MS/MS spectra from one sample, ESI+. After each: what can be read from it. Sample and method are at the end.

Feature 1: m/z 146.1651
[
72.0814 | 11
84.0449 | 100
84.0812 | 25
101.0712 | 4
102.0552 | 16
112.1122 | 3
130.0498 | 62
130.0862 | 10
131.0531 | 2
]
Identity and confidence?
Composition C7H20N3+; not identified further. Much of the strong signal is not assigned to this ion. Elutes at 0.2 min.

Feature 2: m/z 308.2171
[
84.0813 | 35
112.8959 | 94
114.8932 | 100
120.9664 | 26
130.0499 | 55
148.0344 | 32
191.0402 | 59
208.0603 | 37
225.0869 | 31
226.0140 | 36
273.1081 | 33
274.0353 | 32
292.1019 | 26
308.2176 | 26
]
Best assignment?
Ion formula probably C13H30N3O5+. This spectrum alone may not be enough to confirm it. Much of the strong signal is not assigned to this ion. Elutes at 0.2 min.

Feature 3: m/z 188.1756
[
70.0658 | 14 <C4H8N+ (loss of C5H14N2O)>
72.0814 | 100 <C4H10N+ from *CCCCN>
84.0449 | 13 <C4H6NO+ (loss of C5H16N2)>
84.0813 | 33 <C5H10N+ (loss of C4H12N2O)>
100.0761 | 76 <C5H10NO+ from *CCCNC(C)=O>
112.8959 | 7
114.8931 | 8
116.0708 | 7
117.1024 | 12 <C5H13N2O+ from *NCCCNC(C)=O>
130.0500 | 7
130.0863 | 22
130.0975 | 25 <C5H12N3O+ (loss of C4H10)>
171.1490 | 39 <C9H19N2O+ (loss of NH3)>
188.1756 | 34 <precursor>
]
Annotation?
Likely N1-Acetylspermidine, CC(=O)NCCCNCCCCN (C9H21N3O, [M+H]+). Likely class: Carboximidic acids and derivatives. Elutes at 0.2 min.
Structure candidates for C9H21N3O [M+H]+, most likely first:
N1-Acetylspermidine, CC(=O)NCCCNCCCCN, p=0.77
N8-Acetylspermidine, CC(=O)NCCCCNCCCN, p=0.03
something else, p=0.20

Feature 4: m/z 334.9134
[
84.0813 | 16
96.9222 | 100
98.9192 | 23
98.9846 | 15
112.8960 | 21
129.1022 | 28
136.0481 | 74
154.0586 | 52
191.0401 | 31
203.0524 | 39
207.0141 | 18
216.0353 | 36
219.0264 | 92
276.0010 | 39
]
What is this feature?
Fragments with one fitting formula: 129.1022 C6H13N2O+, 84.0813 C5H10N+. Often a marker: 84.0813 (lysine or pipecolate immonium); isomers are possible. No confident formula. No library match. Elutes at 0.2 min.

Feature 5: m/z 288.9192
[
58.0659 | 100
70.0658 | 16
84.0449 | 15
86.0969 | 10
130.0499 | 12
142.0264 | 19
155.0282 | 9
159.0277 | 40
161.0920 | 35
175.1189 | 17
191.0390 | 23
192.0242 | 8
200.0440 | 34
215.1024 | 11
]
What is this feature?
Likely inorganic or metal-containing ion. A better scan would help confirm this. Elutes at 0.2 min.

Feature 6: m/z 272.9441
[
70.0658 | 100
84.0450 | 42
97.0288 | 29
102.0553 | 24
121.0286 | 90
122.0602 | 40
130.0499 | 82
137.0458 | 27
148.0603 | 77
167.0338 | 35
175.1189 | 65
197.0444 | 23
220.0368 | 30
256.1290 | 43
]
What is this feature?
Likely inorganic or metal-containing ion. A better scan would help confirm this. Elutes at 0.2 min.

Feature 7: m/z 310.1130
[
60.0452 | 25 <C2H6NO+>
84.0450 | 27 <C4H6NO+>
112.0396 | 26 <C5H6NO2+ (loss of C6H14O7)>
121.0286 | 86 <C7H5O2+ (loss of C4H15NO7)>
130.0500 | 43 <C5H8NO3+ (loss of C6H12O6)>
148.0603 | 23 <C5H10NO4+ (loss of C6H10O5)>
151.0390 | 30 <C8H7O3+ (loss of C3H13NO6)>
167.0339 | 63 <C8H7O4+ (loss of C3H13NO5)>
179.0338 | 24 <C9H7O4+ (loss of C2H13NO5)>
196.0605 | 23 <C9H10NO4+ (loss of C2H10O5)>
197.0444 | 37 <C9H9O5+ (loss of C2H11NO4)>
226.0709 | 35 <C10H12NO5+ (loss of CH8O4)>
274.0920 | 100 <C11H16NO7+ (loss of 2 H2O)>
292.1025 | 73 <C11H18NO8+ (loss of H2O)>
]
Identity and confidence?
[M+H]+ of C11H19NO9; best candidate, uncertain: N-acetylneuraminate, CC(=O)NC1C(O)CC(O)(C(=O)O)OC1C(O)C(O)CO. Likely class: Organooxygen compounds. Elutes at 0.3 min.
Structure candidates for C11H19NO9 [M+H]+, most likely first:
N-acetylneuraminate, CC(=O)NC1C(O)CC(O)(C(=O)O)OC1C(O)C(O)CO, p=0.63
Aceneuramic acid, CC(=O)NC(C(O)CC(=O)C(=O)O)C(O)C(O)C(O)CO, p=0.08
CC(=O)NC(C(O)C(O)CO)C1OC(O)(C(=O)O)CC1O, p=0.04
CC(=O)NC1C(O)CC2(OC1C(O)C(O)CO)OC2(O)O, p=0.03
something else, p=0.22

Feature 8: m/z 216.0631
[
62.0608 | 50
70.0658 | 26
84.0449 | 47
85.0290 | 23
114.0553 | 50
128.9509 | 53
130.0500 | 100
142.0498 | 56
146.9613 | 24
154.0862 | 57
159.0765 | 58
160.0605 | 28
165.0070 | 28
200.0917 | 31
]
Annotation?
Likely glycerol-3-phosphoethanolamine, NCCOP(=O)(O)OCC(O)CO (C5H14NO6P, [M+H]+). Much of the strong signal is not assigned to this ion. Elutes at 0.3 min.

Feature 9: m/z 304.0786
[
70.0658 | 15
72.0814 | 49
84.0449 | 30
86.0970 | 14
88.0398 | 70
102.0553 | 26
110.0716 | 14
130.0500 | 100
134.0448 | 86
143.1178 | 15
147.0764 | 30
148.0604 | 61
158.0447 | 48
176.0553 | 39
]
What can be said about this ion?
Fragments with one fitting formula: 158.0447 C6H8NO4+, 148.0604 C5H10NO4+, 147.0764 C5H11N2O3+, 143.1178 C7H15N2O+, 130.0500 C5H8NO3+, 110.0716 C5H8N3+, 102.0553 C4H8NO2+. No confident formula. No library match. Elutes at 0.3 min.

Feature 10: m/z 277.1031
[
56.0503 | 20 <C3H6N+>
72.0815 | 17 <C4H10N+>
84.0449 | 69 <C4H6NO+ (loss of C6H11NO6)>
84.0814 | 17 <C5H10N+ (loss of C5H7NO7)>
98.9846 | 26
102.0554 | 39 <C4H8NO2+ (loss of C6H9NO5)>
104.0532 | 35
109.0287 | 19 <C6H5O2+ (loss of C4H12N2O5)>
127.0391 | 33 <C6H7O3+ (loss of C4H10N2O4)>
130.0499 | 100 <C5H8NO3+ (loss of C5H9NO4)>
142.0264 | 40 <C6H6O4+•>
147.0764 | 23 <C5H11N2O3+ (loss of C5H6O4)>
148.0604 | 86 <C5H10NO4+ (loss of C5H7NO3)>
163.0613 | 41
]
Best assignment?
[M+H]+ of C10H16N2O7; best candidate, uncertain: .gamma.-Glutamyl-L-glutamic Acid, NC(CCC(=O)NC(CCC(=O)O)C(=O)O)C(=O)O. Elutes at 0.3 min.
Structure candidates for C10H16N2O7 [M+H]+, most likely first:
.gamma.-Glutamyl-L-glutamic Acid, NC(CCC(=O)NC(CCC(=O)O)C(=O)O)C(=O)O, p=0.58
Glu-glu, NC(CCC(=O)O)C(=O)NC(CCC(=O)O)C(=O)O, p=0.11
2-[(4-amino-1-carboxy-4-oxobutyl)amino]pentanedioic acid, NC(=O)CCC(NC(CCC(=O)O)C(=O)O)C(=O)O, p=0.03
something else, p=0.28

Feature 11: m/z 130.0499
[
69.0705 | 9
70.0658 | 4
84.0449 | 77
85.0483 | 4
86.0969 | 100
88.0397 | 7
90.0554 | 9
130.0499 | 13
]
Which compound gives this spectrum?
Composition C5H8NO3+; not identified further. May be an in-source fragment. Much of the strong signal is not assigned to this ion. Elutes at 0.3 min.

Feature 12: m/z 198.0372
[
84.0812 | 12
85.0289 | 48 <C4H5O2+ (loss of C2H4NNaO3)>
85.0653 | 14 <C5H9O+ (loss of CNNaO4)>
86.0605 | 12 <C4H8NO+ (loss of C2HNaO4)>
87.0447 | 14 <C4H7O2+ (loss of C2H2NNaO3)>
96.0813 | 12
112.0395 | 14 <C5H6NO2+ (loss of CH3NaO3)>
114.0664 | 80
127.0390 | 31 <C6H7O3+ (loss of H2NNaO2)>
128.9508 | 16
145.0494 | 20 <C6H9O4+ (loss of NNaO)>
152.0706 | 18
156.0266 | 16 <C4H7NNaO4+ (loss of C2H2O)>
198.0373 | 100 <precursor>
]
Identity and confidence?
Ion formula probably C6H9NNaO5+. Elutes at 0.3 min.
Structure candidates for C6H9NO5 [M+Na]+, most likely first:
3-hydroxy-2-(2-oxopropanoylamino)propanoic acid, CC(=O)C(=O)NC(CO)C(=O)O, p=0.04
8,9-dihydroxy-2,6-dioxa-4-azabicyclo[3.3.1]nonan-3-one, O=C1NC2OCC(O)C(O1)C2O, p=0.04
O=C1NC2OC(CO)C(O)C2O1, p=0.04
something else, p=0.88

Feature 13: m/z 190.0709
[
69.0706 | 3
72.0814 | 4
74.0607 | 7 <C3H8NO+ (loss of C4H4O4)>
84.0449 | 29 <C4H6NO+ (loss of C3H6O4)>
86.0969 | 16
102.0376 | 3
102.0553 | 18 <C4H8NO2+ (loss of C3H4O3)>
128.0529 | 4
128.9509 | 8
130.0499 | 100 <C5H8NO3+ (loss of C2H4O2)>
131.0533 | 7
144.1019 | 18
148.0603 | 14 <C5H10NO4+ (loss of C2H2O)>
174.0583 | 5
]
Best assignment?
[M+H]+ of C7H11NO5; best candidate, uncertain: N-acetyl-dl-glutamic acid, CC(=O)NC(CCC(=O)O)C(=O)O. Elutes at 0.4 min.
Structure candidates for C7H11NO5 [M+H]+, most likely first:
N-acetyl-dl-glutamic acid, CC(=O)NC(CCC(=O)O)C(=O)O, p=0.61
something else, p=0.39

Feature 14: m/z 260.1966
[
69.0705 | 3
72.0814 | 3
81.0341 | 12 <C5H5O+ (loss of C7H21N3O2)>
84.0449 | 3
84.0813 | 5 <C5H10N+ (loss of C7H16N2O3)>
85.0289 | 13 <C4H5O2+ (loss of C8H21N3O)>
86.0969 | 100 <C5H12N+ (loss of C7H14N2O3)>
98.9845 | 23
99.0444 | 3
109.0286 | 16 <C6H5O2+ (loss of C6H21N3O)>
127.0391 | 6 <C6H7O3+ (loss of C6H19N3)>
130.0499 | 6 <C5H8NO3+ (loss of C7H18N2)>
143.1178 | 4
148.0603 | 19
]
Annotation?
Ion C12H26N3O3+, likely [M+H]+ of C12H25N3O3; structure open. Elutes at 0.4 min.

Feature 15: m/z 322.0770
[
84.0449 | 90 <C4H6NO+>
85.0290 | 16 <C4H5O2+>
86.0969 | 75 <C5H12N+>
102.0552 | 22 <C4H8NO2+>
112.0508 | 100
130.0499 | 53 <C5H8NO3+ (loss of C6H8O7)>
132.1019 | 94
166.0499 | 16 <C8H8NO3+ (loss of C3H8O7)>
174.0398 | 17 <C6H8NO5+ (loss of C5H8O5)>
194.0446 | 52 <C9H8NO4+ (loss of C2H8O6)>
212.0552 | 66 <C9H10NO5+ (loss of C2H6O5)>
240.0500 | 38 <C10H10NO6+ (loss of CH6O4)>
258.0605 | 35 <C10H12NO7+ (loss of CH2O2 + H2O)>
276.0713 | 16 <C10H14NO8+ (loss of CH2O2)>
]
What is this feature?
Ion C11H16NO10+, likely [M+H]+ of C11H15NO10; structure open. Likely class: Carboxylic acids and derivatives. Elutes at 0.4 min.
Structure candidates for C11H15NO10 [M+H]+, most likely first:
O=C(O)CCC(NC(=O)CC(O)(CC(=O)O)C(=O)O)C(=O)O, p=0.41
O=C(O)CCC(NC(=O)C(O)(CC(=O)O)CC(=O)O)C(=O)O, p=0.08
something else, p=0.51

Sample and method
Species: Homo sapiens
Acquired on: Q Exactive
Study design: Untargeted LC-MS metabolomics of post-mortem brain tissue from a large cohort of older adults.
Sample: material: brain tissue
Study: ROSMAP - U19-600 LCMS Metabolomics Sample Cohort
